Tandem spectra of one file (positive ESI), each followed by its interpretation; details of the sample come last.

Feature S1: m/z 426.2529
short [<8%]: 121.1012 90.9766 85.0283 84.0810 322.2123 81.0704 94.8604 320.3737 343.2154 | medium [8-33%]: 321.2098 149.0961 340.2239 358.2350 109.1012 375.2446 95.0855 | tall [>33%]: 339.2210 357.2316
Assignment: Low-mass fragments fit 149.0961 C10H13O+, 109.1012 C8H13+, 95.0855 C7H11+. Formula: undetermined. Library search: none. Retention 7.0 min.

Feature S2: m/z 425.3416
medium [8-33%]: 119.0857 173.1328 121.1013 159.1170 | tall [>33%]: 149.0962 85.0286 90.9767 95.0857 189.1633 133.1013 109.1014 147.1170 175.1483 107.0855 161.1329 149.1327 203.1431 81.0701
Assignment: Ion formula probably C29H45O2+. Retention 6.8 min.
Peak formulas, by exact mass: 81.0701 C6H9+ | 85.0286 C4H5O2+ | 95.0857 C7H11+ | 107.0855 C8H11+ | 109.1014 C8H13+ | 119.0857 C9H11+ | 121.1013 C9H13+ | 133.1013 C10H13+ | 147.1170 C11H15+ | 149.0962 C10H13O+ | 149.1327 C11H17+ | 159.1170 C12H15+ | 161.1329 C12H17+ | 173.1328 C13H17+ | 175.1483 C13H19+ | 189.1633 C14H21+ | 203.1431 C14H19O+

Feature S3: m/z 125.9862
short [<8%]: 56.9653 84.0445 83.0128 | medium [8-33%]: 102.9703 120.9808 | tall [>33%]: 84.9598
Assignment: Likely calcium adduct ion: CaC3H4NO2+. Retention 7.0 min.

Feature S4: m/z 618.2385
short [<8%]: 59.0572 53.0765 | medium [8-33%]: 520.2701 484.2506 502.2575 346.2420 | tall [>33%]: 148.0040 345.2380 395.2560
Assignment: Tentatively 3-Sulfocholyltaurine, CC(CCC(=O)NCCS(=O)(=O)O)C1CCC2C3C(O)CC4CC(OS(=O)(=O)O)CCC4(C)C3CC(O)C12C or a related isomer (C26H45NO10S2, [M+Na]+). Class: Steroids and steroid derivatives. Retention 7.0 min.
Ranked candidates for C26H45NO10S2 [M+Na]+: 0.13 3-Sulfocholyltaurine, CC(CCC(=O)NCCS(=O)(=O)O)C1CCC2C3C(O)CC4CC(OS(=O)(=O)O)CCC4(C)C3CC(O)C12C | 0.09 CC(CCC(=O)NCCS(=O)(=O)O)C1CCC2C3C(OS(=O)(=O)O)CC4CC(O)CCC4(C)C3CC(O)C12C | 0.07 CC(CCC(=O)NCCS(=O)(=O)O)C1CCC2C3C(OS(=O)(=O)O)C(O)C4CC(O)CCC4(C)C3CCC12C | 0.71 something else
Peak formulas, by exact mass: 520.2701 C26H43NNaO6S+ (H2O4S lost)

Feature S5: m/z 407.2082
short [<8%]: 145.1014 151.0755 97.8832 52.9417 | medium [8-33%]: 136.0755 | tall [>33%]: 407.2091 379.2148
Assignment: Ion formula probably C23H27N4O3+. This scan alone may not settle the call. Retention 7.0 min.
Peak formulas, by exact mass: 136.0755 C8H10NO+ | 145.1014 C11H13+ | 151.0755 C9H11O2+ | 379.2148 C22H27N4O2+ (CO lost) | 407.2091 C23H27N4O3+ (precursor)

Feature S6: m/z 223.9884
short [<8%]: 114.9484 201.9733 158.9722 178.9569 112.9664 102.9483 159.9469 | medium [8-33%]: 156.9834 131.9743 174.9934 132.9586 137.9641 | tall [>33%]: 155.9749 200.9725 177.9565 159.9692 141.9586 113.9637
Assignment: Likely inorganic or metal-containing ion. Retention 7.2 min.

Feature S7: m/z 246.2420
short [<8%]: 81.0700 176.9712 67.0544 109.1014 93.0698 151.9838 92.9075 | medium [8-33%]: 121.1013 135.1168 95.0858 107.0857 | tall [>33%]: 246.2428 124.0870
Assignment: Ion formula probably C14H32NO2+. This scan alone may not settle the call. Retention 6.9 min.
Peak formulas, by exact mass: 67.0544 C5H7+ | 81.0700 C6H9+ | 93.0698 C7H9+ | 95.0858 C7H11+ | 107.0857 C8H11+ | 109.1014 C8H13+ | 121.1013 C9H13+ | 135.1168 C10H15+ | 246.2428 C14H32NO2+ (precursor)

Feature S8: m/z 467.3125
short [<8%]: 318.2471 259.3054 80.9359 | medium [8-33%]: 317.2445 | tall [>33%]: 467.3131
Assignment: Ion formula probably C28H44NaO4+. This scan alone may not settle the call. Retention 6.9 min.
Peak formulas, by exact mass: 317.2445 C19H34NaO2+ | 467.3131 C28H44NaO4+ (precursor)

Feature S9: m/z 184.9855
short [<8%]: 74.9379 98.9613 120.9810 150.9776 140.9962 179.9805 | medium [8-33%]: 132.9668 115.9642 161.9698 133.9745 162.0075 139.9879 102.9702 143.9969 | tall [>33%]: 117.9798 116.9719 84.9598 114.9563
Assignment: Likely inorganic or metal-containing ion. Retention 6.8 min.

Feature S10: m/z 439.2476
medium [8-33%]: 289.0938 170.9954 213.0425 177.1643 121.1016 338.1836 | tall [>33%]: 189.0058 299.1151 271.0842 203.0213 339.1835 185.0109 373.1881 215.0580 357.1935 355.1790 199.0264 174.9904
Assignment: Low-mass fragments fit 121.1016 C9H13+. Formula: undetermined. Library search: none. Retention 7.0 min.

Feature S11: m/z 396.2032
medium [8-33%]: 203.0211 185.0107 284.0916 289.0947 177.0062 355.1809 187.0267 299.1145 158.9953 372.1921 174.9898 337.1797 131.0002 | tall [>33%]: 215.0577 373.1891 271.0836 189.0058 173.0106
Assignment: Likely metal adduct ion. Retention 7.1 min.

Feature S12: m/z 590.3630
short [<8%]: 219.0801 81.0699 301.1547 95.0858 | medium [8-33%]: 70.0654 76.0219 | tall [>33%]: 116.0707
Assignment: Ion formula probably C32H52N3O5S+. Retention 7.1 min.
Peak formulas, by exact mass: 70.0654 C4H8N+ | 76.0219 C2H6NS+ | 81.0699 C6H9+ | 116.0707 C5H10NO2+

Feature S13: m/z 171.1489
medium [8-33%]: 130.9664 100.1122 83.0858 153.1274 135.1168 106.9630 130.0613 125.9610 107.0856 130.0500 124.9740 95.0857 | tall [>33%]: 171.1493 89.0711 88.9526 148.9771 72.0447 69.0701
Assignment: Composition C9H19N2O+; not identified further. Retention 7.0 min.

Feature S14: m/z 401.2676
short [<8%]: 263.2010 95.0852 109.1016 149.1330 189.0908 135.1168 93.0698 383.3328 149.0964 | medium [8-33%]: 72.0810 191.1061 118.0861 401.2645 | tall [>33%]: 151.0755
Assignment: Likely formula C25H36O4 ([M+H]+, ion C25H37O4+). Retention 6.8 min.
Ranked candidates for C25H36O4 [M+H]+: 0.44 11'-carboxy-gamma-tocotrienol, CC(=CCCC1(C)CCc2cc(O)c(C)c(C)c2O1)CCC=C(C)CCC(=O)O | 0.04 COc1cc(C)c2c(c1)CCC(C)(CCC=C(C)CCC=C(C)CCC(=O)O)O2 (in silico) | 0.52 something else
Peak formulas, by exact mass: 95.0852 C7H11+ | 109.1016 C8H13+ | 149.1330 C11H17+ | 151.0755 C9H11O2+ | 189.0908 C12H13O2+ | 191.1061 C12H15O2+ | 263.2010 C17H27O2+ | 401.2645 C25H37O4+ (precursor)

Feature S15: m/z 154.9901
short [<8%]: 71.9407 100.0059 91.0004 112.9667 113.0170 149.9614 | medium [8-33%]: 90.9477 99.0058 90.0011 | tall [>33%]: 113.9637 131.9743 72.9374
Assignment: Likely inorganic or metal-containing ion. Retention 7.1 min.

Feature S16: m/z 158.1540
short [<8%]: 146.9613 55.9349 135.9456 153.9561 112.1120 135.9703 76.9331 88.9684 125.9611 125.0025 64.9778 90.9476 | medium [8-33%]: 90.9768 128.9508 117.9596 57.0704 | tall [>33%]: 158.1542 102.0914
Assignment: Likely formula C9H19NO ([M+H]+, ion C9H20NO+). Retention 7.1 min.

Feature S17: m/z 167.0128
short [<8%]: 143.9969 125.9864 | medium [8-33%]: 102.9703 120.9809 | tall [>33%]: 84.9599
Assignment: Likely inorganic or metal-containing ion. Retention 6.8 min.

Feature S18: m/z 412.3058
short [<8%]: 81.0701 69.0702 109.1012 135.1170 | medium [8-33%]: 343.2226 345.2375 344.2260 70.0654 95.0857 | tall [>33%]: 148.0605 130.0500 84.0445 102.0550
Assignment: A weak lead: FA 18:1 amide of glutamic acid, C23H41NO5, [M+H]+. Retention 7.2 min.
Peak formulas, by exact mass: 69.0702 C5H9+ | 70.0654 C4H8N+ | 81.0701 C6H9+ | 84.0445 C4H6NO+ | 95.0857 C7H11+ | 102.0550 C4H8NO2+ | 109.1012 C8H13+ | 130.0500 C5H8NO3+ | 148.0605 C5H10NO4+

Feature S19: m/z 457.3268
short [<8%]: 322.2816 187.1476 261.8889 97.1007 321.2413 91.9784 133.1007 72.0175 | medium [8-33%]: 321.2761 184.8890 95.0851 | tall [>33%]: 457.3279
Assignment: Low-mass fragments fit 133.1007 C10H13+, 97.1007 C7H13+, 95.0851 C7H11+. Formula: undetermined. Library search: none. Retention 7.2 min.

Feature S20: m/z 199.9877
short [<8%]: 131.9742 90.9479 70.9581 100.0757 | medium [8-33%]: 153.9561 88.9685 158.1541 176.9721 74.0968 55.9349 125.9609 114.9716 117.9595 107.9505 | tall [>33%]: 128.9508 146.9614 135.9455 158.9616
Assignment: Likely inorganic or metal-containing ion. Retention 6.8 min.

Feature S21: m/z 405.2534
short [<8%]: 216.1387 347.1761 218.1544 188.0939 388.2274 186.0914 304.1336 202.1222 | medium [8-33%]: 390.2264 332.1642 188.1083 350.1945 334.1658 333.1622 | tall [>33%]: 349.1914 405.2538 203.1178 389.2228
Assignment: Ion formula probably C26H33N2O2+. Retention 7.2 min.
Ranked candidates for C26H32N2O2 [M+H]+: 0.17 CCOc1ccc2c(c1)C(C)=CC(C)(C)N2c1cc(O)cc2c1NC(C)(C)C=C2C | 0.83 something else
Peak formulas, by exact mass: 186.0914 C12H12NO+ | 202.1222 C13H16NO+ | 203.1178 C12H15N2O+ | 216.1387 C14H18NO+ | 218.1544 C14H20NO+ | 304.1336 C20H18NO2+ | 332.1642 C22H22NO2+ (C4H11N lost) | 347.1761 C22H23N2O2+ (C4H10 lost) | 349.1914 C22H25N2O2+ (C4H8 lost) | 388.2274 C26H30NO2+ (NH3 lost) | 389.2228 C25H29N2O2+ (CH4 lost) | 405.2538 C26H33N2O2+ (precursor)

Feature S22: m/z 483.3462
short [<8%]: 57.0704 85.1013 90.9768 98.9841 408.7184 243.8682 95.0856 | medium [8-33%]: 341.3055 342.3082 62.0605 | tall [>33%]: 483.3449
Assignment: Ion formula probably C31H47O4+. This scan alone may not settle the call. Retention 6.9 min.
Peak formulas, by exact mass: 57.0704 C4H9+ | 85.1013 C6H13+ | 95.0856 C7H11+ | 341.3055 C21H41O3+ | 483.3449 C31H47O4+ (precursor)

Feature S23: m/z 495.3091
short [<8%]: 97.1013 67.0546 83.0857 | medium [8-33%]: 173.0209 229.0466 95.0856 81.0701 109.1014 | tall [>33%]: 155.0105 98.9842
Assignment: Likely formula C24H47O8P ([M+H]+, ion C24H48O8P+). Class: Glycerophospholipids. Retention 6.8 min.
Peak formulas, by exact mass: 67.0546 C5H7+ | 81.0701 C6H9+ | 83.0857 C6H11+ | 95.0856 C7H11+ | 97.1013 C7H13+ | 98.9842 H4O4P+ | 109.1014 C8H13+ | 155.0105 C3H8O5P+ | 173.0209 C3H10O6P+ | 229.0466 C6H14O7P+

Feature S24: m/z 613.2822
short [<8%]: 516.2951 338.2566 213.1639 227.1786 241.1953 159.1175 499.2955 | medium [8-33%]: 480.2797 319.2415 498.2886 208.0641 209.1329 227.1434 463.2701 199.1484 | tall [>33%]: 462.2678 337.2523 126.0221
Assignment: Composition C26H49N2O10S2+; not identified further. Class: Steroids and steroid derivatives. Retention 6.8 min.
Peak formulas, by exact mass: 126.0221 C2H8NO3S+ | 199.1484 C15H19+ | 208.0641 C7H14NO4S+ | 227.1434 C16H19O+

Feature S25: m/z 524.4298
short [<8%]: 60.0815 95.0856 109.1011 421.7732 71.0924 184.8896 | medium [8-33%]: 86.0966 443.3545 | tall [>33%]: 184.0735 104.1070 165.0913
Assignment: Low-mass fragments fit 104.1070 C5H14NO+, 95.0856 C7H11+, 86.0966 C5H12N+, 60.0815 C3H10N+. Often a marker: 104.1070 (choline); isomers are possible. Formula: undetermined. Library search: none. Retention 7.1 min.
